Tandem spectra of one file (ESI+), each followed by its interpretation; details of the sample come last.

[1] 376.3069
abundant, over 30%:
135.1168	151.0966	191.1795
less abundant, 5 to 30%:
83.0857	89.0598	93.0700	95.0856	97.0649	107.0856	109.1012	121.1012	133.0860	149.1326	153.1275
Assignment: Fragments with one fitting formula: 153.1275 C10H17O+, 151.0966 C6H15O4+, 149.1326 C11H17+, 135.1168 C10H15+, 133.0860 C6H13O3+, 121.1012 C9H13+, 109.1012 C8H13+, 107.0856 C8H11+, 97.0649 C6H9O+, 95.0856 C7H11+, 93.0700 C7H9+, 89.0598 C4H9O2+, 83.0857 C6H11+. Often a marker: 89.0598 (polyethylene glycol unit); isomers are possible. Tentative formulas, best first: C20H42NO5+ (97% of fragment height). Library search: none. RT 598 s.

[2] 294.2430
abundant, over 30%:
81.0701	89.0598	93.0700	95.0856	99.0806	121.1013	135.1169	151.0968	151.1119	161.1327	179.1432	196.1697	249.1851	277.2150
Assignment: Tentatively the lipid FA 18:3;O amide (C18H31NO2, [M+H]+). RT 601 s.
Assigned peaks: 249.1851 C16H25O2+ (C2H7N lost) | 196.1697 C12H22NO+ (C6H10O lost) | 179.1432 C12H19O+ | 161.1327 C12H17+ | 151.1119 C10H15O+ | 135.1169 C10H15+ | 121.1013 C9H13+ | 99.0806 C6H11O+ | 95.0856 C7H11+ | 93.0700 C7H9+ | 81.0701 C6H9+

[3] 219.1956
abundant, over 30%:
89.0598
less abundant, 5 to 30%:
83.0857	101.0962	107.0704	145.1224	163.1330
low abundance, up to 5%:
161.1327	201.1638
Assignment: [M+H]+ of C12H26O3, probably 1-[2-(2-butoxyethoxy)ethoxy]butane, CCCCOCCOCCOCCCC. Likely class: Organooxygen compounds. RT 602 s.
Assigned peaks: 163.1330 C8H19O3+ (C4H8 lost) | 145.1224 C8H17O2+ (C4H10O lost) | 107.0704 C4H11O3+ | 101.0962 C6H13O+ | 83.0857 C6H11+
Possible structures for C12H26O3 [M+H]+ (probability): 1-[2-(2-butoxyethoxy)ethoxy]butane, CCCCOCCOCCOCCCC (0.71) | other (0.29)

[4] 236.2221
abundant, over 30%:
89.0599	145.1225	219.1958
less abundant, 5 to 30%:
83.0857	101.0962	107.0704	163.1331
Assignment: [M+NH4]+ of C12H26O3, probably 1-[2-(2-butoxyethoxy)ethoxy]butane, CCCCOCCOCCOCCCC. RT 602 s.
Assigned peaks: 219.1958 C12H27O3+ (NH3 lost) | 163.1331 C8H19O3+ (C4H11N lost) | 107.0704 C4H11O3+ | 101.0962 C6H13O+ | 83.0857 C6H11+
Possible structures for C12H26O3 [M+NH4]+ (probability): 1-[2-(2-butoxyethoxy)ethoxy]butane, CCCCOCCOCCOCCCC (0.80) | other (0.20)

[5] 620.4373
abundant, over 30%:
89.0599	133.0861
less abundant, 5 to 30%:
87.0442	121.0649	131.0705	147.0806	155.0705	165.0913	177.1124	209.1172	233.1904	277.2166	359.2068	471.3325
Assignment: [M+NH4]+ of C32H58O10; a weak lead is CCCCCCCCc1ccc(OCCOCCOCCOCCOCCOCCOCCOCCOCCO)cc1 or something close to it. RT 604 s.
Assigned peaks: 471.3325 C26H47O7+ | 359.2068 C18H31O7+ | 277.2166 C18H29O2+ | 233.1904 C16H25O+ | 209.1172 C12H17O3+ | 177.1124 C8H17O4+ | 165.0913 C10H13O2+ | 155.0705 C8H11O3+ | 147.0806 C10H11O+ | 133.0861 C6H13O3+ | 131.0705 C6H11O3+ | 121.0649 C8H9O+ | 89.0599 C4H9O2+ | 87.0442 C4H7O2+
Possible structures for C32H58O10 [M+NH4]+ (probability): Igepal CA, CC(C)(C)CC(C)(C)c1ccc(OCCOCCOCCOCCOCCOCCOCCOCCOCCO)cc1 (0.30) | CCCCCCCCc1ccc(OCCOCCOCCOCCOCCOCCOCCOCCOCCO)cc1 (0.14) | other (0.56)

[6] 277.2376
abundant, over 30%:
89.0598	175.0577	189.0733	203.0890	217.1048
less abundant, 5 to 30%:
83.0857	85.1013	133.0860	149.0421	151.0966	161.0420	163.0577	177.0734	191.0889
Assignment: Likely formula C15H32O4 ([M+H]+, ion C15H33O4+). RT 606 s.

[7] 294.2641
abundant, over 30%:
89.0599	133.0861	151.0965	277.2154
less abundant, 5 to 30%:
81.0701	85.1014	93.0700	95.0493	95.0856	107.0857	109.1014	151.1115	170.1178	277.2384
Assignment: [M+NH4]+ of C15H32O4; a weak lead is 2-[2-(2-nonoxyethoxy)ethoxy]ethanol, CCCCCCCCCOCCOCCOCCO or something close to it. RT 607 s.
Assigned peaks: 277.2384 C15H33O4+ (NH3 lost) | 151.1115 C10H15O+ | 151.0965 C6H15O4+ | 109.1014 C8H13+ | 107.0857 C8H11+ | 95.0856 C7H11+ | 95.0493 C6H7O+ | 93.0700 C7H9+ | 85.1014 C6H13+ | 81.0701 C6H9+
Possible structures for C15H32O4 [M+NH4]+ (probability): 2-[2-(2-nonoxyethoxy)ethoxy]ethanol, CCCCCCCCCOCCOCCOCCO (0.22) | 2-[2-(2-nonan-2-yloxyethoxy)ethoxy]ethanol, CCCCCCCC(C)OCCOCCOCCO (0.03) | other (0.75)

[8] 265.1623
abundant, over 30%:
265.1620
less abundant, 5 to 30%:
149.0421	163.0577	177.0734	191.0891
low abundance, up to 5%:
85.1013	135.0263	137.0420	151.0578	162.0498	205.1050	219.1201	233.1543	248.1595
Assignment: Tentative composition C16H25OS+. RT 611 s.
Assigned peaks: 265.1620 C16H25OS+ (precursor) | 248.1595 C16H24S+• | 219.1201 C14H19S+ (C2H6O lost) | 205.1050 C13H17S+ (C3H8O lost) | 191.0891 C12H15S+ (C4H10O lost) | 177.0734 C11H13S+ (C5H12O lost) | 163.0577 C10H11S+ | 151.0578 C9H11S+ | 149.0421 C9H9S+ | 137.0420 C8H9S+ | 135.0263 C8H7S+ | 85.1013 C6H13+

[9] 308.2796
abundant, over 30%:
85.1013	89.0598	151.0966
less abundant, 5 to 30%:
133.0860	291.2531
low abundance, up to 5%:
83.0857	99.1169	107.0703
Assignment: [M+NH4]+ of C16H34O4; a weak lead is 2-[2-(2-decoxyethoxy)ethoxy]ethanol, CCCCCCCCCCOCCOCCOCCO or something close to it. RT 614 s.
Assigned peaks: 291.2531 C16H35O4+ (NH3 lost) | 151.0966 C6H15O4+ | 107.0703 C4H11O3+ | 85.1013 C6H13+
Possible structures for C16H34O4 [M+NH4]+ (probability): 2-[2-(2-decoxyethoxy)ethoxy]ethanol, CCCCCCCCCCOCCOCCOCCO (0.56) | 2-[2-[2-(8-methylnonoxy)ethoxy]ethoxy]ethanol, CC(C)CCCCCCCOCCOCCOCCO (0.11) | other (0.33)

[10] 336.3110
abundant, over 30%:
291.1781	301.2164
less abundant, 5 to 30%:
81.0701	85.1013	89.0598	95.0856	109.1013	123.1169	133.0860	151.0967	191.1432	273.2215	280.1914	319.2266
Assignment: Composition C18H42NO4+; not identified further. RT 616 s.

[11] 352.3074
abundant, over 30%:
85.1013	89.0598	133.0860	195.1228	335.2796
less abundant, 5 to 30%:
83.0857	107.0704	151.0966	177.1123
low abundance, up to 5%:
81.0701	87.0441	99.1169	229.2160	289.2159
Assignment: Fragments with one fitting formula: 151.0966 C6H15O4+, 133.0860 C6H13O3+, 107.0704 C4H11O3+, 89.0598 C4H9O2+, 85.1013 C6H13+, 83.0857 C6H11+. Often a marker: 133.0860 (polyethylene glycol unit), 89.0598 (polyethylene glycol unit); isomers are possible. Formula: undetermined. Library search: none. RT 616 s.

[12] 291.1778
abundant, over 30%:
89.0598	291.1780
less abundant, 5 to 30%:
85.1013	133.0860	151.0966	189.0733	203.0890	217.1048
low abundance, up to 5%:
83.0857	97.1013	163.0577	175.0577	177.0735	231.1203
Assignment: Tentative composition C18H27OS+. This scan alone may not settle the call. RT 617 s.

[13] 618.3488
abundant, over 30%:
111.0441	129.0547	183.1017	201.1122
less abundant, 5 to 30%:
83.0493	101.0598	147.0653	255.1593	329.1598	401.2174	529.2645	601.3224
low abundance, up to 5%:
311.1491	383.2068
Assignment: [M+NH4]+ of C30H48O12, probably (AA-BD)3 cyclic, O=C1CCCCC(=O)OCCCCOC(=O)CCCCC(=O)OCCCCOC(=O)CCCCC(=O)OCCCCO1. RT 618 s.
Assigned peaks: 601.3224 C30H49O12+ (NH3 lost) | 529.2645 C26H41O11+ (C4H11NO lost) | 401.2174 C20H33O8+ | 383.2068 C20H31O7+ | 329.1598 C16H25O7+ | 255.1593 C14H23O4+ | 201.1122 C10H17O4+ | 183.1017 C10H15O3+ | 147.0653 C6H11O4+ | 129.0547 C6H9O3+ | 111.0441 C6H7O2+ | 101.0598 C5H9O2+ | 83.0493 C5H7O+
Possible structures for C30H48O12 [M+NH4]+ (probability): (AA-BD)3 cyclic, O=C1CCCCC(=O)OCCCCOC(=O)CCCCC(=O)OCCCCOC(=O)CCCCC(=O)OCCCCO1 (0.82) | other (0.18)

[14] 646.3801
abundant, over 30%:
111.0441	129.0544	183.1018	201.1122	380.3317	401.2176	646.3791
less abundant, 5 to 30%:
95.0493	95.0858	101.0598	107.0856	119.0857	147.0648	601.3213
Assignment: Likely formula C32H52O12 ([M+NH4]+, ion C32H56NO12+). RT 619 s.
Assigned peaks: 646.3791 C32H56NO12+ (precursor) | 601.3213 C30H49O12+ (C2H7N lost) | 401.2176 C20H33O8+ | 201.1122 C10H17O4+ | 183.1018 C10H15O3+ | 147.0648 C6H11O4+ | 129.0544 C6H9O3+ | 119.0857 C9H11+ | 111.0441 C6H7O2+ | 107.0856 C8H11+ | 101.0598 C5H9O2+ | 95.0858 C7H11+ | 95.0493 C6H7O+

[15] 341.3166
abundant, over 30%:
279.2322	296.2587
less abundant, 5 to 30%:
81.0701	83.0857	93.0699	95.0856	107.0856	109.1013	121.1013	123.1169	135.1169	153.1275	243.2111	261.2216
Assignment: Tentative composition C20H41N2O2+. Another ion of the same compound would help confirm this. RT 622 s.
Assigned peaks: 296.2587 C18H34NO2+ (C2H7N lost) | 153.1275 C10H17O+ | 135.1169 C10H15+ | 123.1169 C9H15+ | 121.1013 C9H13+ | 109.1013 C8H13+ | 107.0856 C8H11+ | 95.0856 C7H11+ | 93.0699 C7H9+ | 83.0857 C6H11+ | 81.0701 C6H9+

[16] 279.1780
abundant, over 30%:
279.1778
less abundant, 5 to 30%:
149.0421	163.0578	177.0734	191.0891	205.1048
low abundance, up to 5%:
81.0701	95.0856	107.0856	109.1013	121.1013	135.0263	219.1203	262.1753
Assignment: Tentative composition C17H27OS+. RT 623 s.
Assigned peaks: 279.1778 C17H27OS+ (precursor) | 262.1753 C17H26S+• | 219.1203 C14H19S+ (C3H8O lost) | 205.1048 C13H17S+ (C4H10O lost) | 191.0891 C12H15S+ (C5H12O lost) | 177.0734 C11H13S+ | 163.0578 C10H11S+ | 149.0421 C9H9S+ | 135.0263 C8H7S+ | 121.1013 C9H13+ | 109.1013 C8H13+ | 107.0856 C8H11+ | 95.0856 C7H11+ | 81.0701 C6H9+

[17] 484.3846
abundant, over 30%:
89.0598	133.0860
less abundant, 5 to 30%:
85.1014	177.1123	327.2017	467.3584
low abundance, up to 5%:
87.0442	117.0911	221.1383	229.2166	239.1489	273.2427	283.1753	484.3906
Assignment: [M+NH4]+ of C24H50O8; a weak lead is CCCCCCCCCCOCCOCCOCCOCCOCCOCCOCCO or something close to it. RT 624 s.
Assigned peaks: 484.3906 C24H54NO8+ (precursor) | 467.3584 C24H51O8+ (NH3 lost) | 327.2017 C14H31O8+ | 177.1123 C8H17O4+ | 133.0860 C6H13O3+ | 89.0598 C4H9O2+ | 85.1014 C6H13+
Possible structures for C24H50O8 [M+NH4]+ (probability): CCCCCCCCCCOCCOCCOCCOCCOCCOCCOCCO (0.66) | other (0.34)

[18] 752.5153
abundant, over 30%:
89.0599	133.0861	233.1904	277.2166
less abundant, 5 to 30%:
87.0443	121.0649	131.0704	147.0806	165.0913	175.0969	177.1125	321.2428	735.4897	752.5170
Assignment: Tentatively CC(C)(C)CC(C)(C)c1ccc(OCCOCCOCCOCCOCCOCCOCCOCCOCCOCCOCCOCCO)cc1 (C38H70O13, [M+NH4]+). RT 625 s.
Assigned peaks: 752.5170 C38H74NO13+ (precursor) | 735.4897 C38H71O13+ (NH3 lost) | 321.2428 C20H33O3+ | 277.2166 C18H29O2+ | 233.1904 C16H25O+ | 177.1125 C8H17O4+ | 175.0969 C8H15O4+ | 165.0913 C10H13O2+ | 147.0806 C10H11O+ | 133.0861 C6H13O3+ | 131.0704 C6H11O3+ | 121.0649 C8H9O+ | 89.0599 C4H9O2+ | 87.0443 C4H7O2+
Possible structures for C38H70O13 [M+NH4]+ (probability): CC(C)(C)CC(C)(C)c1ccc(OCCOCCOCCOCCOCCOCCOCCOCCOCCOCCOCCOCCO)cc1 (0.59) | CCCCCCCCc1ccc(OCCOCCOCCOCCOCCOCCOCCOCCOCCOCCOCCOCCO)cc1 (0.08) | other (0.33)

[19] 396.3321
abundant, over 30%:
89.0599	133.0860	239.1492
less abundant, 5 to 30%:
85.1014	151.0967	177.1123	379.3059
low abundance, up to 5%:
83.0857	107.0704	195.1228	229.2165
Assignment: [M+NH4]+ of C20H42O6; a weak lead is 2-[2-[2-[2-(2-decoxyethoxy)ethoxy]ethoxy]ethoxy]ethanol, CCCCCCCCCCOCCOCCOCCOCCOCCO or something close to it. RT 625 s.
Assigned peaks: 379.3059 C20H43O6+ (NH3 lost) | 239.1492 C10H23O6+ | 195.1228 C8H19O5+ | 177.1123 C8H17O4+ | 151.0967 C6H15O4+ | 133.0860 C6H13O3+ | 89.0599 C4H9O2+ | 85.1014 C6H13+
Possible structures for C20H42O6 [M+NH4]+ (probability): 2-[2-[2-[2-(2-decoxyethoxy)ethoxy]ethoxy]ethoxy]ethanol, CCCCCCCCCCOCCOCCOCCOCCOCCO (0.51) | CCCCC(C)CCCCOCCOCCOCCOCCOCCO (0.06) | CCCCCCC(C)CCOCCOCCOCCOCCOCCO (0.05) | CC(C)CCCCCCCOCCOCCOCCOCCOCCO (0.04) | CCCCCC(C)CCCOCCOCCOCCOCCOCCO (0.04) | other (0.30)

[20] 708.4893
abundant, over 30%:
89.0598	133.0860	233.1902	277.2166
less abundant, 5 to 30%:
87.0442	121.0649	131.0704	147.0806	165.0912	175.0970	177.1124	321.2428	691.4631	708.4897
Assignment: Tentatively Octoxynol-11, CC(C)(C)CC(C)(C)c1ccc(OCCOCCOCCOCCOCCOCCOCCOCCOCCOCCOCCO)cc1 (C36H66O12, [M+NH4]+). Likely class: Benzene and substituted derivatives. RT 626 s.
Assigned peaks: 708.4897 C36H70NO12+ (precursor) | 691.4631 C36H67O12+ (NH3 lost) | 321.2428 C20H33O3+ | 277.2166 C18H29O2+ | 233.1902 C16H25O+ | 177.1124 C8H17O4+ | 175.0970 C8H15O4+ | 165.0912 C10H13O2+ | 147.0806 C10H11O+ | 133.0860 C6H13O3+ | 131.0704 C6H11O3+ | 121.0649 C8H9O+ | 89.0598 C4H9O2+ | 87.0442 C4H7O2+
Possible structures for C36H66O12 [M+NH4]+ (probability): Octoxynol-11, CC(C)(C)CC(C)(C)c1ccc(OCCOCCOCCOCCOCCOCCOCCOCCOCCOCCOCCO)cc1 (0.63) | CCCCCCCCc1ccc(OCCOCCOCCOCCOCCOCCOCCOCCOCCOCCOCCO)cc1 (0.03) | other (0.34)

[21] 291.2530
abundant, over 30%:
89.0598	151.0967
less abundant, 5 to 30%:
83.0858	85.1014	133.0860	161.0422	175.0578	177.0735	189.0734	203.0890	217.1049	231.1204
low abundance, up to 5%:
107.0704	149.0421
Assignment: [M+H]+ of C16H34O4; a weak lead is 2-[2-(2-decoxyethoxy)ethoxy]ethanol, CCCCCCCCCCOCCOCCOCCO or something close to it. Likely class: Organooxygen compounds. RT 626 s.
Assigned peaks: 151.0967 C6H15O4+ | 107.0704 C4H11O3+ | 85.1014 C6H13+ | 83.0858 C6H11+
Possible structures for C16H34O4 [M+H]+ (probability): 2-[2-(2-decoxyethoxy)ethoxy]ethanol, CCCCCCCCCCOCCOCCOCCO (0.55) | 2-[2-[2-(8-methylnonoxy)ethoxy]ethoxy]ethanol, CC(C)CCCCCCCOCCOCCOCCO (0.07) | 2-[2-[2-(3-methylnonoxy)ethoxy]ethoxy]ethanol, CCCCCCC(C)CCOCCOCCOCCO (0.03) | 2-[2-[2-(7-methylnonoxy)ethoxy]ethoxy]ethanol, CCC(C)CCCCCCOCCOCCOCCO (0.03) | other (0.32)

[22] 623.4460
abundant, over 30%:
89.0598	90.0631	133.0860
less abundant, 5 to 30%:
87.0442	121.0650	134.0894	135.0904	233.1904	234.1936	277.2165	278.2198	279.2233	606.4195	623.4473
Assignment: Neutral losses: NH3 to 606.4195. Fragments with one fitting formula: 133.0860 C6H13O3+, 121.0650 C8H9O+, 89.0598 C4H9O2+, 87.0442 C4H7O2+. Often a marker: 133.0860 (polyethylene glycol unit), 89.0598 (polyethylene glycol unit); isomers are possible. Formula: undetermined. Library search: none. RT 628 s.

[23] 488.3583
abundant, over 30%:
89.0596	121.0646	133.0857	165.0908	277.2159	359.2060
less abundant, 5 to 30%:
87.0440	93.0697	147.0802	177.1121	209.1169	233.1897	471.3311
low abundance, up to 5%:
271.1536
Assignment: [M+NH4]+ of C26H46O7, probably CC(C)(C)CC(C)(C)c1ccc(OCCOCCOCCOCCOCCOCCO)cc1. RT 628 s.
Assigned peaks: 471.3311 C26H47O7+ (NH3 lost) | 359.2060 C18H31O7+ | 271.1536 C14H23O5+ | 233.1897 C16H25O+ | 209.1169 C12H17O3+ | 165.0908 C10H13O2+ | 147.0802 C10H11O+ | 121.0646 C8H9O+ | 93.0697 C7H9+ | 87.0440 C4H7O2+
Possible structures for C26H46O7 [M+NH4]+ (probability): CC(C)(C)CC(C)(C)c1ccc(OCCOCCOCCOCCOCCOCCO)cc1 (0.78) | other (0.22)

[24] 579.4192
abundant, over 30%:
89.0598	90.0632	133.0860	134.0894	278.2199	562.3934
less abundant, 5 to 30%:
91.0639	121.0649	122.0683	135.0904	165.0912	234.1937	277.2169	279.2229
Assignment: Neutral losses: NH3 to 562.3934. Fragments with one fitting formula: 165.0912 C10H13O2+, 133.0860 C6H13O3+, 121.0649 C8H9O+, 89.0598 C4H9O2+. Often a marker: 133.0860 (polyethylene glycol unit), 89.0598 (polyethylene glycol unit); isomers are possible. Formula: undetermined. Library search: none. RT 629 s.

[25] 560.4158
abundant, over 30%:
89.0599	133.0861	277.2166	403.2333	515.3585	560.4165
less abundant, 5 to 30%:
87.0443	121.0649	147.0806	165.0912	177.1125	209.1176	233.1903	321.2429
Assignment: Tentatively CCOCCOCCOCCOCCOCCOCCOCCOc1ccc(C(C)(C)CC(C)(C)C)cc1 (C30H54O8, [M+NH4]+). RT 629 s.
Assigned peaks: 560.4165 C30H58NO8+ (precursor) | 515.3585 C28H51O8+ (C2H7N lost) | 403.2333 C20H35O8+ | 277.2166 C18H29O2+ | 233.1903 C16H25O+ | 209.1176 C12H17O3+ | 165.0912 C10H13O2+ | 147.0806 C10H11O+ | 121.0649 C8H9O+ | 87.0443 C4H7O2+
Possible structures for C30H54O8 [M+NH4]+ (probability): CCOCCOCCOCCOCCOCCOCCOCCOc1ccc(C(C)(C)CC(C)(C)C)cc1 (0.54) | other (0.46)

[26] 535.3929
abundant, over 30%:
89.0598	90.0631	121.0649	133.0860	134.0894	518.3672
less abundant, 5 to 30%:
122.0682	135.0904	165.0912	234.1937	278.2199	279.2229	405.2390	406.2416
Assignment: Neutral losses: NH3 to 518.3672. Fragments with one fitting formula: 165.0912 C10H13O2+, 133.0860 C6H13O3+, 121.0649 C8H9O+, 89.0598 C4H9O2+. Often a marker: 133.0860 (polyethylene glycol unit), 89.0598 (polyethylene glycol unit); isomers are possible. Formula: undetermined. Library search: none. RT 629 s.

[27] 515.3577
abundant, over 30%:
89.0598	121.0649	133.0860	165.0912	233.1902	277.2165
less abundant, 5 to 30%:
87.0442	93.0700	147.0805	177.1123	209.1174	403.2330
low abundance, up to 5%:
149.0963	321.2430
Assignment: [M+H]+ of C28H50O8, probably CC(C)(C)CC(C)(C)c1ccc(OCCOCCOCCOCCOCCOCCOCCO)cc1. Likely class: Benzene and substituted derivatives. RT 629 s.
Assigned peaks: 403.2330 C20H35O8+ | 321.2430 C20H33O3+ | 277.2165 C18H29O2+ | 233.1902 C16H25O+ | 209.1174 C12H17O3+ | 165.0912 C10H13O2+ | 149.0963 C10H13O+ | 147.0805 C10H11O+ | 121.0649 C8H9O+ | 93.0700 C7H9+ | 87.0442 C4H7O2+
Possible structures for C28H50O8 [M+H]+ (probability): CC(C)(C)CC(C)(C)c1ccc(OCCOCCOCCOCCOCCOCCOCCO)cc1 (0.70) | other (0.30)

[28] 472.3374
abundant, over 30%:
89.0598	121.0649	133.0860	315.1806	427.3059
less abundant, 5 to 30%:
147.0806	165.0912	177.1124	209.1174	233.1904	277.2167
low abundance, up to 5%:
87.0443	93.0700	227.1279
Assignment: Tentative composition C24H46N3O6+. Another ion of the same compound would help confirm this. RT 630 s.
Assigned peaks: 315.1806 C16H27O6+ | 277.2167 C18H29O2+ | 233.1904 C16H25O+ | 209.1174 C12H17O3+ | 165.0912 C10H13O2+ | 147.0806 C10H11O+ | 121.0649 C8H9O+

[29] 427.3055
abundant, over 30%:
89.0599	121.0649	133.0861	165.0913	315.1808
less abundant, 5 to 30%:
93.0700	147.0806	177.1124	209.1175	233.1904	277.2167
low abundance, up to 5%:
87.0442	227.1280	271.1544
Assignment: [M+H]+ of C24H42O6, probably CC(C)(C)CC(C)(C)c1ccc(OCCOCCOCCOCCOCCO)cc1. RT 630 s.
Assigned peaks: 315.1808 C16H27O6+ | 277.2167 C18H29O2+ | 233.1904 C16H25O+ | 227.1280 C12H19O4+ | 209.1175 C12H17O3+ | 165.0913 C10H13O2+ | 147.0806 C10H11O+ | 121.0649 C8H9O+ | 93.0700 C7H9+ | 87.0442 C4H7O2+
Possible structures for C24H42O6 [M+H]+ (probability): CC(C)(C)CC(C)(C)c1ccc(OCCOCCOCCOCCOCCO)cc1 (0.71) | other (0.29)

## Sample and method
Source given for the study: environmental samples
Instrument: Q Exactive
Study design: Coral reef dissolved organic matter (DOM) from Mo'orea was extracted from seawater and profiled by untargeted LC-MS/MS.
Method: Q Exactive LC-MS/MS, PPL extract
Material: seawater DOM (PPL extract)
Setting: coral reef, Mo'orea
Study: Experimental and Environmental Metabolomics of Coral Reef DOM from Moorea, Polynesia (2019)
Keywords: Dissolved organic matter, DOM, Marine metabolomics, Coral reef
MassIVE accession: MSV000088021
